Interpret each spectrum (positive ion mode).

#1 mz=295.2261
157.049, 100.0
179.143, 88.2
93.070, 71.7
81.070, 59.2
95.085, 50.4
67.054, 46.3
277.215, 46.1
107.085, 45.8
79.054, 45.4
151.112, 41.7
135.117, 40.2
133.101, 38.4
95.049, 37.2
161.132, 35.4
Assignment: Ion C18H31O3+, likely [M+H]+ of C18H30O3; structure open. Class: Fatty Acyls. Confidence 0.84. It comes off at 11.2 min.
Fragment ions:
  m/z 277.215 C18H29O2+ (loss of H2O)
  m/z 179.143 C12H19O+
  m/z 161.132 C12H17+
  m/z 151.112 C10H15O+
  m/z 135.117 C10H15+
  m/z 133.101 C10H13+
  m/z 107.085 C8H11+
  m/z 95.085 C7H11+
  m/z 95.049 C6H7O+
  m/z 93.070 C7H9+
  m/z 81.070 C6H9+
  m/z 79.054 C6H7+
  m/z 67.054 C5H7+

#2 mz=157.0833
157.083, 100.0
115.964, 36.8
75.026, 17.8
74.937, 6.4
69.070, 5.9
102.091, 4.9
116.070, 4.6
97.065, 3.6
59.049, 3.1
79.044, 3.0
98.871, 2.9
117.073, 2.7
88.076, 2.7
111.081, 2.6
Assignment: By mass alone: 116.070 C5H10NO2+, 88.076 C4H10NO+, 59.049 C3H7O+. No confident formula. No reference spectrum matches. It comes off at 11.3 min.

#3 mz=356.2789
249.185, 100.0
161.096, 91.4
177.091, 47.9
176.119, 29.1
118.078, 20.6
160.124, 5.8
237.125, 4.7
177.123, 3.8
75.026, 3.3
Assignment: Best ion formula, uncertain: C20H38NO4+. Confidence 0.78. It comes off at 11.3 min.
Fragment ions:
  m/z 177.091 C11H13O2+
  m/z 161.096 C11H13O+

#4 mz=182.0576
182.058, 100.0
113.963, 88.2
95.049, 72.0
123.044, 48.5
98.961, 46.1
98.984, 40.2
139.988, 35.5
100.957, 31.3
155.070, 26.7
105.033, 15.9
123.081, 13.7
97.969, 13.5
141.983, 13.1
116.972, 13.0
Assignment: Reads as inorganic or metal-containing ion. This scan alone may not settle the call. Confidence 0.76. It comes off at 11.3 min.

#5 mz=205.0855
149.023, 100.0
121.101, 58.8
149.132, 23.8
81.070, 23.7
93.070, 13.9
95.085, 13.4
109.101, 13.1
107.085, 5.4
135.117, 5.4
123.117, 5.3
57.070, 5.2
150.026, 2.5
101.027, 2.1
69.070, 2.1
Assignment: [M+H-H2O]+ of C12H14O4; best candidate, uncertain: Monobutyl phthalate, CCCCOC(=O)c1ccccc1C(=O)O. Class: Benzene and substituted derivatives. Confidence 0.56. It comes off at 11.4 min.
Structure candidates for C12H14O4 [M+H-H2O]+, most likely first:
  Monobutyl phthalate, CCCCOC(=O)c1ccccc1C(=O)O (56%)
  not listed (44%)
Fragment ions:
  m/z 149.023 C8H5O3+ (loss of C4H8)
  m/z 121.101 C9H13+ (loss of C3O3)
  m/z 107.085 C8H11+ (loss of C4H2O3)
  m/z 93.070 C7H9+
  m/z 81.070 C6H9+
  m/z 57.070 C4H9+

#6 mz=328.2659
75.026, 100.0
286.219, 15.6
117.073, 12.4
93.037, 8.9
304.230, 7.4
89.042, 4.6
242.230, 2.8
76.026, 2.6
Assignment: Mass differences fit C3H6 to 286.219. Formula candidates: C19H38NOS+ 0.26. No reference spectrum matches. It comes off at 11.4 min.

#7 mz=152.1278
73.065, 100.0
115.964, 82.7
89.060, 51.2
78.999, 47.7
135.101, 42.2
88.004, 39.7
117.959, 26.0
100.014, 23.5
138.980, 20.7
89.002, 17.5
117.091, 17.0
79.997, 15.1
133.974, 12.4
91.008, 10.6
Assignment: [M+NH4]+ of C6H14O3; best candidate, uncertain: 2-(2-Ethoxyethoxy)ethanol, CCOCCOCCO. Much of the strong signal is not assigned to this ion. It comes off at 11.4 min.

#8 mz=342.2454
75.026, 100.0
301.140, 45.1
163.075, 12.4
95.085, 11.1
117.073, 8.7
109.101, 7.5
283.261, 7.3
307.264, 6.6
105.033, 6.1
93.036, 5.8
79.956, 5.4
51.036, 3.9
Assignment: Best ion formula, uncertain: C19H36NO2S+. This scan alone may not settle the call. Confidence 0.80. It comes off at 11.4 min.
Fragment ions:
  m/z 283.261 C18H35O2+ (loss of CHNS)
  m/z 163.075 C10H11O2+
  m/z 117.073 C6H13S+
  m/z 109.101 C8H13+
  m/z 105.033 C7H5O+
  m/z 95.085 C7H11+
  m/z 93.036 C3H9OS+
  m/z 75.026 C3H7S+

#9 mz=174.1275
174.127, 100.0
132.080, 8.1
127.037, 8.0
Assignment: Ion C12H16N+, likely [M+H]+ of C12H15N; structure open. This scan alone may not settle the call. Confidence 0.88. It comes off at 11.4 min.
Fragment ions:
  m/z 174.127 precursor
  m/z 132.080 C9H10N+ (loss of C3H6)

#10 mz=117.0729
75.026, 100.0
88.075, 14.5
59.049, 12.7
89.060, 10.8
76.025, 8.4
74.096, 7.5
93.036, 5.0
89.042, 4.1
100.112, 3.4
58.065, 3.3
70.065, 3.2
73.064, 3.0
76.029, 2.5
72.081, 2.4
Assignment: Mass differences fit C3H6 to 75.026. No confident formula. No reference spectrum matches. It comes off at 11.4 min.

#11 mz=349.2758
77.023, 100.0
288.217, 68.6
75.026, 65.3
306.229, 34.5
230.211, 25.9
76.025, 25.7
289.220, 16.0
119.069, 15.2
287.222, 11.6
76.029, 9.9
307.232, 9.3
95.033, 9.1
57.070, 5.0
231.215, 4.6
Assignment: By mass alone: 119.069 C5H11O3+, 77.023 C2H5O3+, 57.070 C4H9+. No confident formula. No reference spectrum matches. It comes off at 11.4 min.

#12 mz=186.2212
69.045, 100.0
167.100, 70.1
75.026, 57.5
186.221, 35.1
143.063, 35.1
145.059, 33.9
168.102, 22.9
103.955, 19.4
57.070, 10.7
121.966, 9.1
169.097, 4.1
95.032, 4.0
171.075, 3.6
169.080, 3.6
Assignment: Best ion formula, uncertain: C12H28N+. Possibly formed in the source. Much of the strong signal is not assigned to this ion. It comes off at 11.4 min.

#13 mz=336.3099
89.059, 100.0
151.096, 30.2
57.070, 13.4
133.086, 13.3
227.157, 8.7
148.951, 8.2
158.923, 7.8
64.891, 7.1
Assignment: Likely Triethylene Glycol Monododecyl Ether, CCCCCCCCCCCCOCCOCCOCCO or a close isomer (C18H38O4, [M+NH4]+). Class: Organooxygen compounds. Confidence 0.74. It comes off at 11.5 min.
Structure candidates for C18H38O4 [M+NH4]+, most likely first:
  Triethylene Glycol Monododecyl Ether, CCCCCCCCCCCCOCCOCCOCCO (74%)
  2-[2-[2-(10-methylundecoxy)ethoxy]ethoxy]ethanol, CC(C)CCCCCCCCCOCCOCCOCCO (3%)
  not listed (23%)
Fragment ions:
  m/z 151.096 C6H15O4+
  m/z 57.070 C4H9+

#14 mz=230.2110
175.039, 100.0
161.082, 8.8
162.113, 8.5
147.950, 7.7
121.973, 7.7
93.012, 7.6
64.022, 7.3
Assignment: Best ion formula, uncertain: C13H28NO2+. It comes off at 11.5 min.

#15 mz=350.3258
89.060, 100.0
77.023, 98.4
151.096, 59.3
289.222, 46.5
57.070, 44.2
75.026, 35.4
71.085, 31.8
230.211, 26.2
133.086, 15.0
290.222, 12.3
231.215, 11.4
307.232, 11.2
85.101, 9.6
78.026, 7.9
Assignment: [M+NH4]+ of C19H40O4; a weak lead is 2-[2-(2-tridecoxyethoxy)ethoxy]ethanol, CCCCCCCCCCCCCOCCOCCOCCO or something close to it. Confidence 0.66. It comes off at 11.5 min.
Structure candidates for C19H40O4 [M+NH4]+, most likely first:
  2-[2-(2-tridecoxyethoxy)ethoxy]ethanol, CCCCCCCCCCCCCOCCOCCOCCO (66%)
  2-[2-[2-(11-methyldodecoxy)ethoxy]ethoxy]ethanol, CC(C)CCCCCCCCCCOCCOCCOCCO (4%)
  not listed (30%)
Fragment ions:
  m/z 151.096 C6H15O4+
  m/z 85.101 C6H13+
  m/z 77.023 C2H5O3+
  m/z 71.085 C5H11+
  m/z 57.070 C4H9+

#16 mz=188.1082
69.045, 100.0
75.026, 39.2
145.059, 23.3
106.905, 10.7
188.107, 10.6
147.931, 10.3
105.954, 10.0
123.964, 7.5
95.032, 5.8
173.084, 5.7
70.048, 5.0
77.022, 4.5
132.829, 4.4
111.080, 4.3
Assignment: No confident formula. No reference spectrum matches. It comes off at 11.5 min.

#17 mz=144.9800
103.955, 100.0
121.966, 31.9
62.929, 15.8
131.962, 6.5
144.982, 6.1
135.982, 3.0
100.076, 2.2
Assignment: Reads as inorganic or metal-containing ion. Confidence 0.80. It comes off at 11.6 min.

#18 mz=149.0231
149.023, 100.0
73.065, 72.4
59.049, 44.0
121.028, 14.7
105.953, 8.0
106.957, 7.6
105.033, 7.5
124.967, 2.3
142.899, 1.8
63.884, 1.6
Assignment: The ion is C8H5O3+. This scan alone may not settle the call. It comes off at 11.6 min.

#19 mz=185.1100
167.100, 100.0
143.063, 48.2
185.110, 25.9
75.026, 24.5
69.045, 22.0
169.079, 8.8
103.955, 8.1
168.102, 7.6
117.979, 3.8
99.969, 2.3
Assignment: Mass differences fit H2O to 167.100, C3H6 to 143.063. By mass alone: 69.045 C3H5N2+. No confident formula. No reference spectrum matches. It comes off at 11.6 min.

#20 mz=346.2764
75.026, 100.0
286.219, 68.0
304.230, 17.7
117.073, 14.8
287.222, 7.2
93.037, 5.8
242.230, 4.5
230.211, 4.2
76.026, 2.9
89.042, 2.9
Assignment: Mass differences fit C3H6 to 304.230. Formula candidates: C19H40NO2S+ 0.20. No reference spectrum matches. It comes off at 11.6 min.

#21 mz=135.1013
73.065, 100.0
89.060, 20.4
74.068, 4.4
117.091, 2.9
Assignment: Likely 2-(2-Ethoxyethoxy)ethanol, CCOCCOCCO (C6H14O3, [M+H]+). Class: Organooxygen compounds. Confidence 0.80. It comes off at 11.6 min.
Structure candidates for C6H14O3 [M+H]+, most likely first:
  2-(2-Ethoxyethoxy)ethanol, CCOCCOCCO (80%)
  not listed (20%)
Fragment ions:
  m/z 89.060 C4H9O2+ (loss of C2H6O)
  m/z 73.065 C4H9O+ (piece *CCOCC)

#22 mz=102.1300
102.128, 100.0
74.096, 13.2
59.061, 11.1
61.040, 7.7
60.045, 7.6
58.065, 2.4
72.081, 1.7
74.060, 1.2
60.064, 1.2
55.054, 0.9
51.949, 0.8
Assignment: Ion C6H16N+, likely [M+H]+ of C6H15N; structure open. It comes off at 11.7 min.

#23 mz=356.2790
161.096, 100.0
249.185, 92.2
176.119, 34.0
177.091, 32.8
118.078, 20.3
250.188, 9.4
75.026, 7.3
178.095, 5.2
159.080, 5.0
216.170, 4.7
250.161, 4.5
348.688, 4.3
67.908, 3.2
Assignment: [M+NH4]+ of C20H34O4; best candidate, uncertain: 1,4-bis(2-tert-butylperoxypropan-2-yl)benzene, CC(C)(C)OOC(C)(C)c1ccc(C(C)(C)OOC(C)(C)C)cc1. Confidence 0.56. It comes off at 11.7 min.
Structure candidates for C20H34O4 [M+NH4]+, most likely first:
  1,4-bis(2-tert-butylperoxypropan-2-yl)benzene, CC(C)(C)OOC(C)(C)c1ccc(C(C)(C)OOC(C)(C)C)cc1 (56%)
  not listed (44%)
Fragment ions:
  m/z 177.091 C11H13O2+
  m/z 161.096 C11H13O+
  m/z 159.080 C11H11O+

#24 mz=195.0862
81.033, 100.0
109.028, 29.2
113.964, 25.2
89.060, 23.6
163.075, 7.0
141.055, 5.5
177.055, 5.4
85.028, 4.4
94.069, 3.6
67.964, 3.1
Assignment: [M+H]+ of C7H14O6; a weak lead is Quebrachitol, COC1C(O)C(O)C(O)C(O)C1O or something close to it. Class: Organooxygen compounds. Confidence 0.66. It comes off at 11.7 min.
Structure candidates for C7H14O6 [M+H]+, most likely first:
  Quebrachitol, COC1C(O)C(O)C(O)C(O)C1O (66%)
  not listed (34%)
Fragment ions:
  m/z 141.055 C7H9O3+ (loss of 3 H2O)
  m/z 109.028 C6H5O2+ (loss of CH10O4)
  m/z 89.060 C4H9O2+
  m/z 85.028 C4H5O2+
  m/z 81.033 C5H5O+

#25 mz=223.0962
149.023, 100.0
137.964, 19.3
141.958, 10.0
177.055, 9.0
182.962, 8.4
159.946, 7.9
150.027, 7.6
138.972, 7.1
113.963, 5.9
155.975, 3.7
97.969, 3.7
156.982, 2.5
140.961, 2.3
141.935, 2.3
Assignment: [M+H]+ of C12H14O4; best candidate, uncertain: Diethyl phthalate, CCOC(=O)c1ccccc1C(=O)OCC. Class: Benzene and substituted derivatives. Confidence 0.58. It comes off at 11.7 min.
Structure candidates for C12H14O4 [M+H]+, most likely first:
  Diethyl phthalate, CCOC(=O)c1ccccc1C(=O)OCC (58%)
  not listed (42%)
Fragment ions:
  m/z 177.055 C10H9O3+ (loss of C2H6O)
  m/z 149.023 C8H5O3+ (loss of C4H10O)

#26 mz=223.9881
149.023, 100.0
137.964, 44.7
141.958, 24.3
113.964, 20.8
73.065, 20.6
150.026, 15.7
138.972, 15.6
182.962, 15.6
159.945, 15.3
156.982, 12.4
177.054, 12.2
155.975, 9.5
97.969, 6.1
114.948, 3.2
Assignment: Reads as inorganic or metal-containing ion. Confidence 0.80. It comes off at 11.8 min.

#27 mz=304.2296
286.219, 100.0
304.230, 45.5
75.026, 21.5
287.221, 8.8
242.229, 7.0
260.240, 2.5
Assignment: Mass differences fit H2O to 286.219. Formula candidates: C16H34NO2S+ 0.40. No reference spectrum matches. It comes off at 11.8 min.

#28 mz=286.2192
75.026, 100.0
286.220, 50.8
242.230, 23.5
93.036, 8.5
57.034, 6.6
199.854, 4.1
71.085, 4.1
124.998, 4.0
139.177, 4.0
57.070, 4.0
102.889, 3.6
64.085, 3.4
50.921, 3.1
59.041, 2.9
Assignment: Mass differences fit CO2 to 242.230. By mass alone: 57.034 C3H5O+. Formula candidates: C16H32NOS+ 0.43. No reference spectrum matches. It comes off at 11.8 min.

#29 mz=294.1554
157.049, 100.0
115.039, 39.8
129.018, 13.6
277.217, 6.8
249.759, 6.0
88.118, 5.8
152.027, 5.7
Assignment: Likely Triethyl citrate, CCOC(=O)CC(O)(CC(=O)OCC)C(=O)OCC (C12H20O7, [M+NH4]+). Class: Carboxylic acids and derivatives. Confidence 0.85. It comes off at 11.9 min.
Structure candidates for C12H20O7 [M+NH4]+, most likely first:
  Triethyl citrate, CCOC(=O)CC(O)(CC(=O)OCC)C(=O)OCC (85%)
  not listed (15%)
Fragment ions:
  m/z 157.049 C7H9O4+
  m/z 129.018 C5H5O4+
  m/z 115.039 C5H7O3+

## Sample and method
Organisms in the study include: Bacteria, Fungi
Mass spectrometer: Q Exactive Plus
Method: reverse phase LC-MS/MS, Q Exactive Plus
Extract: 50% methanol soak
Material: wood shavings extract
Dataset: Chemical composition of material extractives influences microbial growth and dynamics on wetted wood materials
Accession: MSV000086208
